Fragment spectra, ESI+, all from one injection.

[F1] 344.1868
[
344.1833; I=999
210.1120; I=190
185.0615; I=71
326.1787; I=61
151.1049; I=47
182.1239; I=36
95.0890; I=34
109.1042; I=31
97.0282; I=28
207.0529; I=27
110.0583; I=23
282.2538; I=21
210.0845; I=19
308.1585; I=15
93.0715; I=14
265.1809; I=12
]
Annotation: Ion formula probably C20H26NO4+. This ion alone may not settle the call. RT 2.7 min.
Peak formulas, by exact mass: 93.0715 C7H9+; 97.0282 C5H5O2+; 110.0583 C6H8NO+; 185.0615 C12H9O2+; 210.1120 C11H16NO3+; 326.1787 C20H24NO3+ (loss of H2O); 344.1833 precursor

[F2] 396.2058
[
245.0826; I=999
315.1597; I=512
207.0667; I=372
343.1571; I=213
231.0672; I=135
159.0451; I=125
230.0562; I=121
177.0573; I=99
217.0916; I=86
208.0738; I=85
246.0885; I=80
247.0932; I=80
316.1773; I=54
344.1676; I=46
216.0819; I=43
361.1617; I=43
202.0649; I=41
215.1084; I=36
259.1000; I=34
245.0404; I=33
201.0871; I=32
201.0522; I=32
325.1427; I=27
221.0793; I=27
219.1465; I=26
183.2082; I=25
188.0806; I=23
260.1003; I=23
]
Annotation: Ion formula probably C20H30NO7+. Some main peaks are unassigned, so the spectrum may be mixed. RT 2.9 min.

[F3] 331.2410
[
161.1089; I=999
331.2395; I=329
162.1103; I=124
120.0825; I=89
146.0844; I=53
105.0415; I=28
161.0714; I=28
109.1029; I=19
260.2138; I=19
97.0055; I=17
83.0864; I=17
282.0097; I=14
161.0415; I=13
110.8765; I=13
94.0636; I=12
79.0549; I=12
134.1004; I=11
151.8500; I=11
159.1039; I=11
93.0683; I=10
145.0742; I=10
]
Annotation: Ion formula probably C20H31N2O2+. RT 2.9 min.
Peak formulas, by exact mass: 120.0825 C8H10N+; 161.1089 C10H13N2+; 331.2395 precursor

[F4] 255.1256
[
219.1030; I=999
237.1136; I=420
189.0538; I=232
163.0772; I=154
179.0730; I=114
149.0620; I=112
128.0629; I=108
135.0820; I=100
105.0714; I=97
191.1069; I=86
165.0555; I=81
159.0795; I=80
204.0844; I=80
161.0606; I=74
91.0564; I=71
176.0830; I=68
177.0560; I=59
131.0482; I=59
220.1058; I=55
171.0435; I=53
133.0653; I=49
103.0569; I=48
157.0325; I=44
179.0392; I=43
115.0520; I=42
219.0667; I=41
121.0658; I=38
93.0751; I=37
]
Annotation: [M+H]+ of C13H18O5; probably Phomalone, CCCC(=O)c1c(OC)cc(O)c(CCO)c1O or a near isomer. RT 3.1 min.
Peak formulas, by exact mass: 105.0714 C8H9+; 131.0482 C9H7O+; 133.0653 C9H9O+; 135.0820 C9H11O+; 159.0795 C11H11O+ (loss of C2H8O4); 161.0606 C10H9O2+ (loss of C3H10O3); 163.0772 C10H11O2+ (loss of C3H8O3); 165.0555 C9H9O3+ (loss of C4H10O2); 171.0435 C11H7O2+ (loss of C2H12O3); 177.0560 C10H9O3+ (loss of C3H10O2); 189.0538 C11H9O3+ (loss of C2H10O2); 191.1069 C12H15O2+ (loss of CH2O2 + H2O); 219.1030 C13H15O3+ (loss of 2 H2O); 237.1136 C13H17O4+ (loss of H2O)
Chance of each structure for C13H18O5 [M+H]+: Phomalone, CCCC(=O)c1c(OC)cc(O)c(CCO)c1O (0.49); not listed (0.51)

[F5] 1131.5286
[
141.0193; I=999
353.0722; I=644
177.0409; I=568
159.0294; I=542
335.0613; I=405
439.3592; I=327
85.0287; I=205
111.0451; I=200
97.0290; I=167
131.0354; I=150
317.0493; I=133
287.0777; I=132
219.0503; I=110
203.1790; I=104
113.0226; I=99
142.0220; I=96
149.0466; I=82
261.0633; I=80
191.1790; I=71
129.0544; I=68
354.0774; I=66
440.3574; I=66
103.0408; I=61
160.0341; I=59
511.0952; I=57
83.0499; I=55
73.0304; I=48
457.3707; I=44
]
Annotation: [M+H]+ of C54H82O25; probably CC1OC(OC2C(OC3C(OC4C(OC5CCC6(C)C(CCC7(C)C6CC=C6C8CC(C)(C(=O)O)CCC8(C)CCC67C)C5(C)C)OC(C(=O)O)C(O)C4O)OC(C(=O)O)C(O)C3O)OC(C(=O)O)C(O)C2O)C(O)C(O)C1O or a near isomer. Likely class: Prenol lipids. RT 3.2 min.
Peak formulas, by exact mass: 83.0499 C5H7O+; 85.0287 C4H5O2+; 97.0290 C5H5O2+; 103.0408 C4H7O3+; 111.0451 C6H7O2+; 113.0226 C5H5O3+; 129.0544 C6H9O3+; 131.0354 C5H7O4+; 141.0193 C6H5O4+; 159.0294 C6H7O5+; 177.0409 C6H9O6+; 191.1790 C14H23+; 203.1790 C15H23+; 219.0503 C8H11O7+; 261.0633 C10H13O8+; 287.0777 C12H15O8+; 317.0493 C12H13O10+; 335.0613 C12H15O11+; 353.0722 C12H17O12+; 439.3592 C30H47O2+; 457.3707 C30H49O3+
Chance of each structure for C54H82O25 [M+H]+: CC1OC(OC2C(OC3C(OC4C(OC5CCC6(C)C(CCC7(C)C6CC=C6C8CC(C)(C(=O)O)CCC8(C)CCC67C)C5(C)C)OC(C(=O)O)C(O)C4O)OC(C(=O)O)C(O)C3O)OC(C(=O)O)C(O)C2O)C(O)C(O)C1O (0.74); not listed (0.26)

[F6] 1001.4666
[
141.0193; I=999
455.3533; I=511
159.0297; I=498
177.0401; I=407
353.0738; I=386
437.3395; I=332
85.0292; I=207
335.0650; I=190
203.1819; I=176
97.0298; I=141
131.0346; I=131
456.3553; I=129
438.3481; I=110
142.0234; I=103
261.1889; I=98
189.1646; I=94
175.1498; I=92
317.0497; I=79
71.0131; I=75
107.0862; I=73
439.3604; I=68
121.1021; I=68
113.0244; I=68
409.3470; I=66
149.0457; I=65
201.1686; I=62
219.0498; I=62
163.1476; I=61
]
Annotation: Ion formula probably C48H73O22+. RT 3.3 min.
Peak formulas, by exact mass: 71.0131 C3H3O2+; 85.0292 C4H5O2+; 97.0298 C5H5O2+; 107.0862 C8H11+; 113.0244 C5H5O3+; 121.1021 C9H13+; 131.0346 C5H7O4+; 141.0193 C6H5O4+; 149.0457 C5H9O5+; 159.0297 C6H7O5+; 163.1476 C12H19+; 175.1498 C13H19+; 177.0401 C6H9O6+; 189.1646 C14H21+; 203.1819 C15H23+; 219.0498 C8H11O7+; 317.0497 C12H13O10+; 353.0738 C12H17O12+; 409.3470 C29H45O+; 437.3395 C30H45O2+; 439.3604 C30H47O2+; 455.3533 C30H47O3+

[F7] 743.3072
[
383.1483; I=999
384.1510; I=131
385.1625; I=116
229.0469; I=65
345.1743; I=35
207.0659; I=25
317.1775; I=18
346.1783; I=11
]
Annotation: Ion formula probably C40H48NaO12+. RT 3.4 min.

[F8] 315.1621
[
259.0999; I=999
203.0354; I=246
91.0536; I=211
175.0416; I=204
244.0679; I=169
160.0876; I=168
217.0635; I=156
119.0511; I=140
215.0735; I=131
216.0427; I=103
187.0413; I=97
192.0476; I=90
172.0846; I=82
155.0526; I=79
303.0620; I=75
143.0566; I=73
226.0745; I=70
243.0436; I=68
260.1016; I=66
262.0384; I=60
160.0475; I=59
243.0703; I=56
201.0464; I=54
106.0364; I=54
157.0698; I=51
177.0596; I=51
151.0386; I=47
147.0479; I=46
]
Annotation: Ion formula probably C19H23O4+. Some main peaks are unassigned, so the spectrum may be mixed. RT 3.8 min.

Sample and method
Acquired on: Maxis II HD Bruker q-TOF
Study design: A spectral library of natural product standards from the NIH NGC collection, analysed by untargeted LC-MS/MS in positive ionization mode. Each run is a pooled well of pure compounds from a 96-well plate, so there are no experimental groups to compare.
Preparation in this study: Pooled pure compounds per plate column, analysed by LC-ESI-MS/MS on a Maxis II HD Bruker q-TOF in positive mode with one LC method.
Run type: standard
Material: (2R)-8-ethyl-7-hydroxy-5-methoxy-2-methyl-2,3-dihydrochromen-4-one
Study: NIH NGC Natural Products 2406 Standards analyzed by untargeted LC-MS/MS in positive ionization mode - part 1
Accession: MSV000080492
